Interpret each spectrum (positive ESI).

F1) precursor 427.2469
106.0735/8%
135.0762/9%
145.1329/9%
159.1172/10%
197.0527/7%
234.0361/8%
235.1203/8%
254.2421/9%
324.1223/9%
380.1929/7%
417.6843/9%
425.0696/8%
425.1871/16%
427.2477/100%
The ion is C26H35O5+. A better scan would help confirm this. Observed at 4.3 min.

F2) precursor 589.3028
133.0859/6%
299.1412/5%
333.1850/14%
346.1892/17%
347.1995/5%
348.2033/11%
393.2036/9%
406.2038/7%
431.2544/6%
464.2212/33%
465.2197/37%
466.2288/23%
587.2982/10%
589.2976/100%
Best ion formula, uncertain: C33H41N4O6+. Likely class: Tetrapyrroles and derivatives. A better scan would help confirm this. Observed at 4.3 min.

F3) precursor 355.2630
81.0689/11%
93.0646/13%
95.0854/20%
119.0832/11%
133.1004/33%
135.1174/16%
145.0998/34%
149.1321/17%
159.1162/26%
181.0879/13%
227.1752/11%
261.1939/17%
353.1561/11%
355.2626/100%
The ion is C24H35O2+. Observed at 4.3 min.

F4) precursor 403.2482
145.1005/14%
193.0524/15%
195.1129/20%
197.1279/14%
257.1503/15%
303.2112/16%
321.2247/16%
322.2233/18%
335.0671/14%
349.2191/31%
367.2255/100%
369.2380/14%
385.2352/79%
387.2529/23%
The ion is C24H35O5+. Observed at 4.4 min.

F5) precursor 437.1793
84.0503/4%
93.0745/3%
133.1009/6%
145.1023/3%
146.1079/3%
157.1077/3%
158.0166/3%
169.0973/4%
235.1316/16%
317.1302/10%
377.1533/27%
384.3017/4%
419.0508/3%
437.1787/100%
Best ion formula, uncertain: C20H30NaO9+. A better scan would help confirm this. Observed at 4.4 min.

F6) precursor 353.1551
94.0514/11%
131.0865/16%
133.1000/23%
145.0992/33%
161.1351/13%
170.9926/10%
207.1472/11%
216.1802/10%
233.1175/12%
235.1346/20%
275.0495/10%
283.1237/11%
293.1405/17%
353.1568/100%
Best ion formula, uncertain: C16H26NaO7+. A better scan would help confirm this. Observed at 4.4 min.

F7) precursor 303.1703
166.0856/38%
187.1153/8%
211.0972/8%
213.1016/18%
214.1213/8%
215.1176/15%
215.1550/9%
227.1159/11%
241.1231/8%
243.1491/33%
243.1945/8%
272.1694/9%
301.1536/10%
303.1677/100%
C17H23N2O3+; most likely C17H22N2O3 as [M+H]+. No structure assigned. Observed at 4.4 min.

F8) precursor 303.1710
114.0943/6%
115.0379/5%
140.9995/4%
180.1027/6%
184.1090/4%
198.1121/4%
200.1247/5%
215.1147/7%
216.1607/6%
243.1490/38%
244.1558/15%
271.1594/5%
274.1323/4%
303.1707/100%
Best ion formula, uncertain: C17H23N2O3+. Observed at 4.4 min.

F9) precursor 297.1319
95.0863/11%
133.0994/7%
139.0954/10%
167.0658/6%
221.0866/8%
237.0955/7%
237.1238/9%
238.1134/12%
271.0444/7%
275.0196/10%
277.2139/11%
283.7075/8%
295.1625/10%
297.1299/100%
Best ion formula, uncertain: C13H22NaO6+. A better scan would help confirm this. Observed at 4.5 min.

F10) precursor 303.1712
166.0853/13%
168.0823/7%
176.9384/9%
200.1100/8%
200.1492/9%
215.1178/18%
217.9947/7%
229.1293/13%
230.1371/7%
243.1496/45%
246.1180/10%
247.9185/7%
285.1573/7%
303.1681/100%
C17H23N2O3+; most likely C17H22N2O3 as [M+H]+. No structure assigned. Observed at 4.5 min.

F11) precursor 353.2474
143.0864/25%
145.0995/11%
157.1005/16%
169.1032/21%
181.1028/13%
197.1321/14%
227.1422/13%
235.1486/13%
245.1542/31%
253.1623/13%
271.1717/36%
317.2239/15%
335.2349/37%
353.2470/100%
Best ion formula, uncertain: C24H33O2+. A better scan would help confirm this. Observed at 4.5 min.

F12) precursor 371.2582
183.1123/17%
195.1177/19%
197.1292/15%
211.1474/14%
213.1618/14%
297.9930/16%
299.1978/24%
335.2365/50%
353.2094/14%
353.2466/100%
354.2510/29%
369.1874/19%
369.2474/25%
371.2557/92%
The ion is C24H35O3+. Observed at 4.5 min.

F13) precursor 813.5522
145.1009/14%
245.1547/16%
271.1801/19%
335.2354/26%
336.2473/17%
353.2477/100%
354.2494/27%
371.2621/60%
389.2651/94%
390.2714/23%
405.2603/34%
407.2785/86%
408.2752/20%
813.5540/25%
The ion is C48H77O10+. Observed at 4.5 min.

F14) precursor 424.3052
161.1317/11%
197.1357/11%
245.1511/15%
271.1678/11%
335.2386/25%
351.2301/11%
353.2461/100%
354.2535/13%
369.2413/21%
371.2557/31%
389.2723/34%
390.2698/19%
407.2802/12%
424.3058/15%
[M+NH4]+ of C24H38O5; best candidate, uncertain: 3-Dehydrocholic acid, CC(CCC(=O)O)C1CCC2C3C(O)CC4CC(=O)CCC4(C)C3CC(O)C12C. Likely class: Steroids and steroid derivatives. A better scan would help confirm this. Observed at 4.5 min.
Structure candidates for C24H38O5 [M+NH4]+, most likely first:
- 3-Dehydrocholic acid, CC(CCC(=O)O)C1CCC2C3C(O)CC4CC(=O)CCC4(C)C3CC(O)C12C, p=0.56
- 3alpha,9alpha-Dihydroxy-11-oxo-5beta-cholan-24-oic Acid, CC(CCC(=O)O)C1CCC2C3CCC4CC(O)CCC4(C)C3(O)C(=O)CC12C, p=0.05
- CC(CCC(=O)O)C1CCC2C3CCC4CC(O)CC(=O)C4(C)C3CC(O)C12C, p=0.03
- none of these, p=0.36

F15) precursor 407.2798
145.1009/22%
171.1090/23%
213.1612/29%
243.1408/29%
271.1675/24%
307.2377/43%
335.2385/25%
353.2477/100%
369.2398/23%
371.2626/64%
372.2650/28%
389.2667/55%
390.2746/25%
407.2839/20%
The ion is C24H39O5+. Observed at 4.6 min.

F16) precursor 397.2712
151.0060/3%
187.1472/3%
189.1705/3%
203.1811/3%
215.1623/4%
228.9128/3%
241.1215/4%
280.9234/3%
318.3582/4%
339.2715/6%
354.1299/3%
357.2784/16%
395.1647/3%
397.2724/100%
Best ion formula, uncertain: C24H38NaO3+. Observed at 4.6 min.

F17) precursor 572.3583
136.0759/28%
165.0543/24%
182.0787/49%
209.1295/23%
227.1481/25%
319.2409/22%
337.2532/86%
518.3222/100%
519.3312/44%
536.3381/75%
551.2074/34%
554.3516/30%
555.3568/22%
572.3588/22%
Likely Tyr-CA, CC(CCC(=O)NC(Cc1ccc(O)cc1)C(=O)O)C1CCC2C3C(O)CC4CC(O)CCC4(C)C3CC(O)C12C or a close isomer (C33H49NO7, [M+H]+). Likely class: Steroids and steroid derivatives. Observed at 4.6 min.
Structure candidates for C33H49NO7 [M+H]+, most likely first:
- Tyr-CA, CC(CCC(=O)NC(Cc1ccc(O)cc1)C(=O)O)C1CCC2C3C(O)CC4CC(O)CCC4(C)C3CC(O)C12C, p=0.19
- none of these, p=0.81

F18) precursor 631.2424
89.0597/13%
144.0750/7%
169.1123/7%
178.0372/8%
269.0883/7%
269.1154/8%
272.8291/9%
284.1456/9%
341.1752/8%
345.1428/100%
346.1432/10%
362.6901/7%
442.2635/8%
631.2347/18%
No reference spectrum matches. No confident formula. Fragments with one fitting formula: 89.0597 C4H9O2+. Observed at 4.6 min.

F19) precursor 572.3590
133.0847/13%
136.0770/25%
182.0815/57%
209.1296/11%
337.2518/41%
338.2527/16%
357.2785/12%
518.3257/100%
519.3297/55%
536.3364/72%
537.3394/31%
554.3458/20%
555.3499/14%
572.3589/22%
Likely Tyr-CA, CC(CCC(=O)NC(Cc1ccc(O)cc1)C(=O)O)C1CCC2C3C(O)CC4CC(O)CCC4(C)C3CC(O)C12C or a close isomer (C33H49NO7, [M+H]+). Likely class: Steroids and steroid derivatives. Observed at 4.6 min.
Structure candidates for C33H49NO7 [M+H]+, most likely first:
- Tyr-CA, CC(CCC(=O)NC(Cc1ccc(O)cc1)C(=O)O)C1CCC2C3C(O)CC4CC(O)CCC4(C)C3CC(O)C12C, p=0.19
- none of these, p=0.81

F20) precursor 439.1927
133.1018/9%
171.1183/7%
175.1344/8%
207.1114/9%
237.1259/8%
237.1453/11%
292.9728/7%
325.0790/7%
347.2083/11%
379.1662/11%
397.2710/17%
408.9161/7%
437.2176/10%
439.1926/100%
Best ion formula, uncertain: C20H32NaO9+. A better scan would help confirm this. Observed at 4.7 min.

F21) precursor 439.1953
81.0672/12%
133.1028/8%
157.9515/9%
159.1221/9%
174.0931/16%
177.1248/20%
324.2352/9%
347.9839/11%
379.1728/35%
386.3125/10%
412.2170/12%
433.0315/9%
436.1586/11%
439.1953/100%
Best ion formula, uncertain: C20H32NaO9+. A better scan would help confirm this. Observed at 4.7 min.

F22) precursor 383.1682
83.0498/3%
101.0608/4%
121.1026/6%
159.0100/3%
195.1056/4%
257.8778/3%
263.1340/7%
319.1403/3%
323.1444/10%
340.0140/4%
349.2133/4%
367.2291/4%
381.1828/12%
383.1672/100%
Best ion formula, uncertain: C17H28NaO8+. A better scan would help confirm this. Observed at 4.8 min.

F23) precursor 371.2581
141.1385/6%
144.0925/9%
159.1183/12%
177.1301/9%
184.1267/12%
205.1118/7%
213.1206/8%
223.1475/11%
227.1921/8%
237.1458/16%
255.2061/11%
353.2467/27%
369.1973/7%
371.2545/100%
The ion is C24H35O3+. Observed at 4.8 min.

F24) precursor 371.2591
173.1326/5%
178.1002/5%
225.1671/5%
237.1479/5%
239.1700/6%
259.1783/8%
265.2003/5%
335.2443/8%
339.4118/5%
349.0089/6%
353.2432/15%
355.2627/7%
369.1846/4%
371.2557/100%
Best ion formula, uncertain: C24H35O3+. Observed at 4.8 min.

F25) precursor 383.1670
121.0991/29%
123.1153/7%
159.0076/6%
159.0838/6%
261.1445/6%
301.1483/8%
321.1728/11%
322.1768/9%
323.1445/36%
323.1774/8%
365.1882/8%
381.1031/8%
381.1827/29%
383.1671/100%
Best ion formula, uncertain: C17H28NaO8+. Observed at 4.8 min.

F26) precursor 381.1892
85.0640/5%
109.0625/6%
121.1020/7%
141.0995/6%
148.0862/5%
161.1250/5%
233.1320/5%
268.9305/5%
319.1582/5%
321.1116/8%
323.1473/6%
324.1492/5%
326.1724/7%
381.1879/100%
Best ion formula, uncertain: C18H30NaO7+. A better scan would help confirm this. Observed at 4.8 min.

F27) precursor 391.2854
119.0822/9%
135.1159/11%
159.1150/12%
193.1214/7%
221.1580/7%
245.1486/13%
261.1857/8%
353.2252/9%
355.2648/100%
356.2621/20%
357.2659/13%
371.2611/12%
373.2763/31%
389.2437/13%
The ion is C24H39O4+. A better scan would help confirm this. Observed at 4.8 min.

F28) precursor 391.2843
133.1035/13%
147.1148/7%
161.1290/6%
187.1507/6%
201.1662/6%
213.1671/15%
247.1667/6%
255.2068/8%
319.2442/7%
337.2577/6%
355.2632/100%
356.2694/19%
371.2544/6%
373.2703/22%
The ion is C24H39O4+. A better scan would help confirm this. Observed at 4.8 min.

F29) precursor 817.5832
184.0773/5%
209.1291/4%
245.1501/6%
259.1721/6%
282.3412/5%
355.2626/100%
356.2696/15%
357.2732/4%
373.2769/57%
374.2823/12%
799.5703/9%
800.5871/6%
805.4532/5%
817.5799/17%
The ion is C48H81O10+. A better scan would help confirm this. Observed at 4.8 min.
Structure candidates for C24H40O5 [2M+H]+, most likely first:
- Muricholic acid, CC(CCC(=O)O)C1CCC2C3C(O)C(O)C4CC(O)CCC4(C)C3CCC12C, p=0.13
- 3a,4b,7a-trihydroxy-5b-cholanoic acid, CC(CCC(=O)O)C1CCC2C3C(O)CC4C(O)C(O)CCC4(C)C3CCC12C, p=0.03
- none of these, p=0.84

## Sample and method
Sample origin: Homo sapiens
Acquired on: maXis
Study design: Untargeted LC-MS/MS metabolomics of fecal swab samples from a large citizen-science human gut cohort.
Material: feces
Extract: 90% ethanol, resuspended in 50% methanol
Clinical group: unhealthy (not otherwise specified)
Dataset: AmericanGut3K dataset
